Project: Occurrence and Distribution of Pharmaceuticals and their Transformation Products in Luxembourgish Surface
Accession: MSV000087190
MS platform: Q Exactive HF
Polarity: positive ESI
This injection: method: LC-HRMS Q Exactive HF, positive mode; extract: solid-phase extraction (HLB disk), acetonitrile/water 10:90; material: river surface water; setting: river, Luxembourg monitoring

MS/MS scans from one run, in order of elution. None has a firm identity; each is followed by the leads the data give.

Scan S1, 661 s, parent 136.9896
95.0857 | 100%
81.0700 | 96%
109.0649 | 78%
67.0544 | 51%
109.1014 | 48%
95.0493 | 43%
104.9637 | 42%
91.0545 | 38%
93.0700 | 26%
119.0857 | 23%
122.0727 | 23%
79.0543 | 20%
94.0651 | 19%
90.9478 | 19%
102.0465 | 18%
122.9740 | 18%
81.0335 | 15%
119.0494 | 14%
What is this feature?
Neutral losses: CH4O to 104.9637, C2H6O to 90.9478. No formula scored well. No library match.

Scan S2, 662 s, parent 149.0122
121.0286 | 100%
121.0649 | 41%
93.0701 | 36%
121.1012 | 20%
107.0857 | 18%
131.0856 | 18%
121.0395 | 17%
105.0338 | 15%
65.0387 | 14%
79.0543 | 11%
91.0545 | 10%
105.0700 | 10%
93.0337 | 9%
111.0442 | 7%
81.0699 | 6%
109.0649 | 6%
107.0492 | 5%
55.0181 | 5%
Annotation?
No formula scored well. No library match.

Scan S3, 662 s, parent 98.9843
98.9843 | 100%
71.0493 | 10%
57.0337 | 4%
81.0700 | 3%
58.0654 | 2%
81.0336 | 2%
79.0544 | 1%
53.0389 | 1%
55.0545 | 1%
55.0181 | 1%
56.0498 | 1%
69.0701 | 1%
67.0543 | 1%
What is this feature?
No formula scored well. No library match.

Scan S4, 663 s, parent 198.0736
85.0649 | 100% (C5H9O+)
140.0732 | 34%
180.0639 | 25%
181.0670 | 23%
198.0773 | 20% (C9H12NO4+ precursor)
67.0543 | 17% (C5H7+)
180.1019 | 15%
180.1384 | 10%
184.0611 | 9% (C8H10NO4+ (loss of CH2))
57.0702 | 9% (C4H9+)
165.9783 | 8%
152.0708 | 7% (C8H10NO2+ (loss of CH2O2))
152.1073 | 7%
163.1485 | 7%
83.0857 | 6% (C6H11+)
138.0917 | 6%
95.0858 | 5% (C7H11+)
179.9943 | 5%
Identity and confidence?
Tentative composition C9H12NO4+.

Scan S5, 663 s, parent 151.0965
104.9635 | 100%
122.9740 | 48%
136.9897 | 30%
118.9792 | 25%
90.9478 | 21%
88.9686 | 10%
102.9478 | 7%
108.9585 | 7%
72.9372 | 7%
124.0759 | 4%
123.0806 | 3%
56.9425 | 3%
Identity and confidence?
C6H15O4+; most likely C6H14O4 as [M+H]+. No structure assigned. Much of the strong signal is not assigned to this ion.

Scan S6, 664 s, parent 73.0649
55.0545 | 100% (C4H7+ (loss of H2O))
73.0649 | 58% (C4H9O+ precursor)
58.0416 | 4%
53.0389 | 4%
What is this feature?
C4H9O+; most likely C4H8O as [M+H]+. No structure assigned. Likely class: Organooxygen compounds.
Chance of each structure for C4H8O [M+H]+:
Butanone, CCC(C)=O, p=47%
2-methylpropanal, CC(C)C=O, p=11%
not listed, p=42%

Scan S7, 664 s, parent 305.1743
143.0706 | 100% (C7H11O3+)
88.0759 | 92%
144.0739 | 87%
213.1276 | 75% (C15H17O+ (loss of C3H8O3))
241.1226 | 69% (C16H17O2+ (loss of C2H8O2))
259.0968 | 62%
287.1056 | 57%
259.1325 | 49% (C16H19O3+ (loss of C2H6O))
69.0336 | 47% (C4H5O+)
217.0862 | 46% (C13H13O3+ (loss of C5H12O))
199.1121 | 46% (C14H15O+)
287.1282 | 44%
245.1172 | 44% (C15H17O3+ (loss of C3H8O))
227.1064 | 41% (C15H15O2+ (loss of C3H10O2))
157.1017 | 39% (C12H13+)
89.0793 | 39%
245.0813 | 39%
189.0914 | 34% (C12H13O2+)
What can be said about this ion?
Ion formula C18H25O4+; adduct and structure open. A better scan would help confirm this.

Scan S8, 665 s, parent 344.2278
89.0599 | 100% (C4H9O2+ (piece *CCOCCO))
133.0861 | 62% (C6H13O3+ (piece *CCOCCOCCO))
177.1124 | 10% (C8H17O4+ (piece *CCOCCOCCOCCO))
327.2015 | 4%
What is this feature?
Likely heptaethylene glycol, OCCOCCOCCOCCOCCOCCOCCO (C14H30O8, [M+NH4]+). Likely class: Organooxygen compounds.
Chance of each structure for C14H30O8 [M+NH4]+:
heptaethylene glycol, OCCOCCOCCOCCOCCOCCOCCO, p=80%
not listed, p=20%

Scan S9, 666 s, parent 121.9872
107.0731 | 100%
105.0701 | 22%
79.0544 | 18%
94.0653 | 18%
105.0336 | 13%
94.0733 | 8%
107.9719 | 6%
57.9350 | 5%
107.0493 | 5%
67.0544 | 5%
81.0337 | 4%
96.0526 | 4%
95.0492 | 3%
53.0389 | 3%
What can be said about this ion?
No formula scored well. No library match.

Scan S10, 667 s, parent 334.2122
164.1072 | 100% (C10H14NO+)
86.0602 | 62% (C4H8NO+)
249.1599 | 61% (C14H21N2O2+ (loss of C4H7NO))
334.2128 | 39% (C18H28N3O3+ precursor)
Which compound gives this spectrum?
C18H28N3O3+; most likely C18H27N3O3 as [M+H]+. No structure assigned.

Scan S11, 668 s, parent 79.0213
79.0212 | 100% (C2H7OS+ precursor)
63.9979 | 62%
61.0108 | 22% (C2H5S+ (loss of H2O))
62.0186 | 5%
62.9901 | 2%
Which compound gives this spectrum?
Best structure, with high confidence: Dimethyl sulfoxide, C[S+](C)[O-] (C2H6OS, [M+H]+).
Chance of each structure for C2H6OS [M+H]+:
Dimethyl sulfoxide, C[S+](C)[O-], p=90%
not listed, p=10%

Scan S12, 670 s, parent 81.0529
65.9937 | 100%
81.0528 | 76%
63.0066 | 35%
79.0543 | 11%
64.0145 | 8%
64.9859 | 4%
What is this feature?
Tentative composition C5H6N+. What was isolated is the M+1 isotope of that ion.

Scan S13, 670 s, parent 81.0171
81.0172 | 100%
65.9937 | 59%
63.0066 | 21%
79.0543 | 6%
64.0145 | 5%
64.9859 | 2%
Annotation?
Neutral losses: H2O to 63.0066. No formula scored well. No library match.

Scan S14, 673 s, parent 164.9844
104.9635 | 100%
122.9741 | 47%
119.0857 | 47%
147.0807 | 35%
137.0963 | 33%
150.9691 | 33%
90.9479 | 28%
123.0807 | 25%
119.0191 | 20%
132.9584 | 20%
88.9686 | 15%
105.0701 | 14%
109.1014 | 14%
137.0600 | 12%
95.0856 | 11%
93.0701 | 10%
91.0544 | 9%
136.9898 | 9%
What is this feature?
Probably not a sample metabolite as such: iron adduct ion, FeC3H9O4+. A better scan would help confirm this.

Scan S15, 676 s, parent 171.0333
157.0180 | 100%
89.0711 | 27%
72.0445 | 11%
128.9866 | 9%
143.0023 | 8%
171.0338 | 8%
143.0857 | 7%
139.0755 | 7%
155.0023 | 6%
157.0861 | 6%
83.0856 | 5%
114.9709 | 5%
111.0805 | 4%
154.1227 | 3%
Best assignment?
Probably not a sample metabolite as such: calcium adduct ion, CaC7H10NNa+.

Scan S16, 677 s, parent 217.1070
155.0704 | 100% (C8H11O3+ (loss of C2H6O2))
217.1061 | 85% (C10H17O5+ precursor)
173.0810 | 25% (C8H13O4+ (loss of C2H4O))
111.0442 | 24% (C6H7O2+)
129.0547 | 8% (C6H9O3+ (loss of C4H8O2))
83.0492 | 7% (C5H7O+)
189.0912 | 7%
171.1169 | 6%
83.0856 | 6% (C6H11+)
101.0599 | 5% (C5H9O2+)
85.0650 | 5% (C5H9O+)
175.0756 | 5%
55.0545 | 5% (C4H7+)
127.0755 | 4% (C7H11O2+ (loss of C3H6O3))
157.1013 | 4%
199.0967 | 4%
157.0179 | 4%
161.0963 | 4%
Annotation?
[M+H]+ of C10H16O5; a weak lead is Lactone G (AA-DEG), O=C1CCCCC(=O)OCCOCCO1 or something close to it.
Chance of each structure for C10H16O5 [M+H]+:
Lactone G (AA-DEG), O=C1CCCCC(=O)OCCOCCO1, p=45%
not listed, p=55%

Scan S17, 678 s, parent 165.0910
165.0912 | 100% (C10H13O2+ precursor)
104.9635 | 34%
119.0857 | 20% (C9H11+ (loss of CH2O2))
97.0286 | 19% (C5H5O2+ (loss of C5H8))
122.9740 | 18%
147.0806 | 17% (C10H11O+ (loss of H2O))
90.9478 | 11%
137.0963 | 11% (C9H13O+ (loss of CO))
150.9690 | 11%
123.0806 | 8% (C8H11O+ (loss of C2H2O))
132.9585 | 7%
109.0286 | 7% (C6H5O2+ (loss of C4H8))
119.0191 | 6%
93.0701 | 5% (C7H9+ (loss of C3H4O2))
109.1014 | 5% (C8H13+ (loss of C2O2))
91.0543 | 4% (C7H7+ (loss of C3H6O2))
105.0700 | 4% (C8H9+ (loss of C2H4O2))
81.0701 | 4% (C6H9+ (loss of C4H4O2))
What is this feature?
Ion formula C10H13O2+; adduct and structure open.

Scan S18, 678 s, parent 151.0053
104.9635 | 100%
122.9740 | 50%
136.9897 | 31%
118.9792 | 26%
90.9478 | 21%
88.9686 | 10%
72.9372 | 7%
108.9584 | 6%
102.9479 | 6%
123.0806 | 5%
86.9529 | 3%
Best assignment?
Likely inorganic or metal-containing ion.

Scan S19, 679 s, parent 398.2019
155.0705 | 100% (C8H11O3+)
99.0442 | 43% (C5H7O2+)
81.0337 | 43% (C5H5O+)
173.0811 | 38% (C8H13O4+)
141.0548 | 27% (C7H9O3+)
113.0599 | 25% (C6H9O2+)
127.0755 | 25% (C7H11O2+)
127.0391 | 21% (C6H7O3+)
111.0442 | 18% (C6H7O2+)
87.0442 | 16% (C4H7O2+)
95.0493 | 16% (C6H7O+)
109.0286 | 15% (C6H5O2+)
75.0442 | 13% (C3H7O2+)
85.0285 | 13% (C4H5O2+)
159.0655 | 13% (C7H11O4+)
97.0286 | 9% (C5H5O2+)
125.0600 | 9% (C7H9O2+)
71.0493 | 6% (C4H7O+)
What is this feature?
C16H32NO10+; most likely C16H28O10 as [M+NH4]+. No structure assigned.

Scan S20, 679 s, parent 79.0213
79.0212 | 100% (C2H7OS+ precursor)
63.9979 | 64%
61.0108 | 21% (C2H5S+ (loss of H2O))
62.0186 | 6%
62.9901 | 2%
What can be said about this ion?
Best structure, with high confidence: Dimethyl sulfoxide, C[S+](C)[O-] (C2H6OS, [M+H]+).
Chance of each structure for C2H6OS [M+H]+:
Dimethyl sulfoxide, C[S+](C)[O-], p=90%
not listed, p=10%

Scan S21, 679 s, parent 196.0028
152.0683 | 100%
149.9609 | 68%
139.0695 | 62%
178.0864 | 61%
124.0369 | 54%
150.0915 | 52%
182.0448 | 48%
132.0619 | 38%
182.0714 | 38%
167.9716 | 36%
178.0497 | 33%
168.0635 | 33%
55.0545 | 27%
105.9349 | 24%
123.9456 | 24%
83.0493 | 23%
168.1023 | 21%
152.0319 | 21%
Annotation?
Probably not a sample metabolite as such: iron adduct ion, FeC4H12O5+. A better scan would help confirm this.

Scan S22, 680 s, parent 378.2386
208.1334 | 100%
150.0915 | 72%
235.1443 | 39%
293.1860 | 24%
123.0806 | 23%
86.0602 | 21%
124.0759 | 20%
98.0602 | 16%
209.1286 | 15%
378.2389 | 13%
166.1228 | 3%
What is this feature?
Tentative formulas, best first: C20H32N3O4+ 0.83. Top candidate: [M+H]+ of C20H31N3O4. If C20H32N3O4+: assigned ions: 293.1860 C16H25N2O3+, 235.1443 C13H19N2O2+, 209.1286 C11H17N2O2+, 208.1334 C12H18NO2+, 150.0915 C9H12NO+, 124.0759 C7H10NO+, 123.0806 C8H11O+, 98.0602 C5H8NO+, 86.0602 C4H8NO+. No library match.

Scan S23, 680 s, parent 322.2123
322.2126 | 100% (C17H28N3O3+ precursor)
237.1599 | 86% (C13H21N2O2+ (loss of C4H7NO))
152.1072 | 27% (C9H14NO+)
98.0602 | 19% (C5H8NO+)
Which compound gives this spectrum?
C17H28N3O3+; most likely C17H27N3O3 as [M+H]+. No structure assigned.

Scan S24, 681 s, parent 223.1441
138.0916 | 100% (C8H12NO+ (loss of C4H7NO))
98.0602 | 27% (C5H8NO+)
223.1445 | 10% (C12H19N2O2+ precursor)
177.0913 | 7% (C11H13O2+ (loss of CH6N2))
163.0757 | 5% (C10H11O2+ (loss of C2H8N2))
205.0863 | 4%
135.0806 | 4%
149.0963 | 4%
205.0612 | 4%
110.0966 | 3%
Identity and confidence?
Tentative composition C12H19N2O2+.

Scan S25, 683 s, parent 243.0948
180.0632 | 100% (C7H9F3NO+ (loss of CH5NO2))
197.0898 | 30% (C7H12F3N2O+ (loss of CH2O2))
243.0950 | 10% (C8H14F3N2O3+ precursor)
What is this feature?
Tentatively N(6)-trifluoroacetyl-lysine, NC(CCCCNC(=O)C(F)(F)F)C(=O)O (C8H13F3N2O3, [M+H]+). Likely class: Carboxylic acids and derivatives.
Chance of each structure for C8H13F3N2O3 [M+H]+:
N(6)-trifluoroacetyl-lysine, NC(CCCCNC(=O)C(F)(F)F)C(=O)O, p=64%
not listed, p=36%
